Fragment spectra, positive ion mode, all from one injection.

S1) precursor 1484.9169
126.0554 <279> C6H8NO2+;
138.0553 <191> C7H8NO2+;
144.0660 <209> C6H10NO3+;
168.0662 <104> C8H10NO3+;
186.0767 <533> C8H12NO4+;
204.0873 <1000> C8H14NO5+;
252.2694 <50> C17H34N+;
264.2693 <740> C18H34N+;
282.2803 <95> C18H36NO+;
290.0877 <148> C11H16NO8+;
366.1420 <41> C14H24NO10+;
614.6265 <65>;
632.6374 <157>;
794.6927 <44>
Call: Tentatively CCCCCCCCCCCCCC=CC(O)C(COC1OC(CO)C(OC2OC(CO)C(OC3OC(CO)C(O)C(O)C3NC(C)=O)C(OC3(C(=O)O)CC(O)C(NC(=O)CO)C(C(O)C(O)CO)O3)C2O)C(O)C1O)NC(=O)CCCCCCCCCCCCCCCCCCCCCCC or a related isomer (C73H133N3O27, [M+H]+). Eluted at 14.9 min. CE 27.5.
Structure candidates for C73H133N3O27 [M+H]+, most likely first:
- CCCCCCCCCCCCCC=CC(O)C(COC1OC(CO)C(OC2OC(CO)C(OC3OC(CO)C(O)C(O)C3NC(C)=O)C(OC3(C(=O)O)CC(O)C(NC(=O)CO)C(C(O)C(O)CO)O3)C2O)C(O)C1O)NC(=O)CCCCCCCCCCCCCCCCCCCCCCC (0.56)
- none of these (0.44)

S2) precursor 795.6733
86.0968 <60> C5H12N+;
91.9503 <67>;
184.0740 <1000> C5H15NO4P+;
185.0770 <44>;
264.2690 <58> C18H34N+
Call: Tentatively the lipid SM 42:2;O2 (C47H93N2O6P, [M+H-H2O]+). Another ion of the same compound would help confirm this. Eluted at 14.9 min. CE 27.5.

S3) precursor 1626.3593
184.0739 <1000> C5H15NO4P+;
185.0773 <46>
Call: [2M+H]+ of SM 42:2;O2, C47H93N2O6P. Another ion of the same compound would help confirm this. Eluted at 14.9 min. CE 27.5.

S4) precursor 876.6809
184.0740 <1000> C5H15NO4P+
Call: Likely the lipid PC O-44:6 (C52H94NO7P, [M+H]+). Eluted at 14.9 min. CE 27.5.

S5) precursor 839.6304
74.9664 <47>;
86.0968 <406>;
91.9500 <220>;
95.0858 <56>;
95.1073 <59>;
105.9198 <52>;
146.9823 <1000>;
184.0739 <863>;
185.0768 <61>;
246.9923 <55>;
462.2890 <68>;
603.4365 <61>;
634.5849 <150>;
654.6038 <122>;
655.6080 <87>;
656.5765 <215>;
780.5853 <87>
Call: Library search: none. Formula: undetermined. By mass alone: 95.0858 C7H11+, 86.0968 C5H12N+. Eluted at 15.0 min. CE 27.5.

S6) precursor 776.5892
61.8856 <56>;
91.0574 <98>;
91.9505 <598>;
123.1214 <70>;
146.9822 <194> C2H5NaO4P+;
167.0557 <359>;
184.0739 <1000>;
185.0785 <102>;
186.0771 <88>;
221.0843 <161>;
225.0439 <340>;
226.0452 <131>;
227.0410 <239>;
228.0425 <84>;
239.0962 <518>;
240.0969 <380>;
241.0926 <405>;
295.1034 <95>;
299.0642 <153>;
300.0630 <120>;
301.0603 <224>;
352.0620 <306>;
358.8424 <77>;
371.1192 <99>;
652.6033 <772> C42H79NNaO2+;
740.5082 <99>
Call: Tentative composition C44H84NNaO6P+. Another ion of the same compound would help confirm this. The spectrum may be mixed. Eluted at 15.0 min. CE 27.5.

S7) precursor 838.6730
86.0966 <391> C5H12N+;
91.9482 <92>;
91.9546 <80>;
146.9823 <1000> C2H5NaO4P+;
184.0740 <294>;
633.5808 <154>;
653.6052 <97>;
654.6071 <142>;
655.5989 <313>;
779.6051 <155> C43H85N2NaO6P+
Call: Tentative composition C46H94N3NaO6P+. Another ion of the same compound would help confirm this. The spectrum may be mixed. Eluted at 15.0 min. CE 27.5.

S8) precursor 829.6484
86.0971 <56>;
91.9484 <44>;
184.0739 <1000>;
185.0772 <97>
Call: Tentative composition C47H91NO8P+. Eluted at 14.8 min. CE 27.5.

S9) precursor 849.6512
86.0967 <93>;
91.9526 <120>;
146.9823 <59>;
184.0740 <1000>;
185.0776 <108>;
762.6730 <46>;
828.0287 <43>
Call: Likely the lipid PC O-42:6 (C50H90NO7P, [M+H]+). What was isolated is the M+1 isotope of that ion. Eluted at 15.0 min. CE 27.5.

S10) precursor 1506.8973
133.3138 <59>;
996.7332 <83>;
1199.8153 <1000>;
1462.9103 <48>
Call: Tentatively CCCCCCCCCCCCCC=CC(O)C(COC1OC(CO)C(OC2OC(CO)C(OC3OC(CO)C(O)C(O)C3NC(C)=O)C(OC3(C(=O)O)CC(O)C(NC(=O)CO)C(C(O)C(O)CO)O3)C2O)C(O)C1O)NC(=O)CCCCCCCCCCCCCCCCCCCCCCC or a related isomer (C73H133N3O27, [M+Na]+). Eluted at 14.9 min. CE 27.5.
Structure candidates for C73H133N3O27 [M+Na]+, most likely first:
- CCCCCCCCCCCCCC=CC(O)C(COC1OC(CO)C(OC2OC(CO)C(OC3OC(CO)C(O)C(O)C3NC(C)=O)C(OC3(C(=O)O)CC(O)C(NC(=O)CO)C(C(O)C(O)CO)O3)C2O)C(O)C1O)NC(=O)CCCCCCCCCCCCCCCCCCCCCCC (0.21)
- none of these (0.79)

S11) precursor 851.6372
86.0967 <293> C5H12N+;
91.9518 <172>;
146.9826 <46>;
162.9563 <408> C2H5KO4P+;
184.0739 <1000>;
185.0782 <101>;
668.5754 <44>;
792.5685 <136> C44H84KNO6P+
Call: Likely the lipid SM 42:2;O2 (C47H93N2O6P, [M+K]+). Another ion of the same compound would help confirm this. Eluted at 15.0 min. CE 27.5.

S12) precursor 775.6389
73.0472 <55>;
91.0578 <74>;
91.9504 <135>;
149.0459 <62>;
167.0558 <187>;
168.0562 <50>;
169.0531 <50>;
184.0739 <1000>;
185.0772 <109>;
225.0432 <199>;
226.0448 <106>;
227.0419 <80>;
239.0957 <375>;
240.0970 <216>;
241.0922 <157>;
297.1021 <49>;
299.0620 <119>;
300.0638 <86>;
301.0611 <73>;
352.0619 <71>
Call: Ion formula C44H89NO7P+; adduct and structure open. What was isolated is the M+1 isotope of that ion. The spectrum may be mixed. Eluted at 15.0 min. CE 27.5.

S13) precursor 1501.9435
126.0554 <205> C6H8NO2+;
138.0552 <144> C7H8NO2+;
144.0661 <174> C6H10NO3+;
168.0660 <90> C8H10NO3+;
186.0767 <488> C8H12NO4+;
204.0873 <1000> C8H14NO5+;
252.2694 <45> C17H34N+;
264.2693 <632> C18H34N+;
282.2801 <72> C18H36NO+;
290.0879 <154> C11H16NO8+;
366.1408 <63> C14H24NO10+;
614.6259 <63>;
632.6364 <186>
Call: Likely formula C73H133N3O27 ([M+NH4]+, ion C73H137N4O27+). Another ion of the same compound would help confirm this. Eluted at 14.9 min. CE 27.5.

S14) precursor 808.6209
57.0340 <66> C3H5O+;
57.0703 <112> C4H9+;
69.0702 <86> C5H9+;
71.0858 <129> C5H11+;
81.0701 <50> C6H9+;
83.0858 <102> C6H11+;
85.1015 <113> C6H13+;
86.0967 <108> C5H12N+;
91.9482 <52>;
91.9541 <70>;
95.0858 <62> C7H11+;
97.1017 <150> C7H13+;
109.1016 <42> C8H13+;
111.1173 <92> C8H15+;
146.9822 <137>;
184.0739 <1000> C5H15NO4P+;
625.5178 <71>;
667.5990 <54>
Call: Tentative composition C47H87NO7P+. Eluted at 15.0 min. CE 27.5.

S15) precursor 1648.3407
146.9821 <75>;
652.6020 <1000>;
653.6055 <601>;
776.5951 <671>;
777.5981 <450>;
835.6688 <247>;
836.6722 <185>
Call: Ion formula C94H186N4NaO12P2+; adduct and structure open. Another ion of the same compound would help confirm this. Much of the strong signal is not assigned to this ion. Eluted at 14.9 min. CE 27.5.

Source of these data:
Organism: Mus musculus
Acquired on: Thermo Q Exactive Orbitrap
Material: blood plasma
Medium: high-fat diet
Treatment: dimethyl fumarate
This injection: chromatography: Reversed phase; Thermo Acclaim C30 (150 x 2.1mm,3um); sample source: Plasma; diet: HFD
Project: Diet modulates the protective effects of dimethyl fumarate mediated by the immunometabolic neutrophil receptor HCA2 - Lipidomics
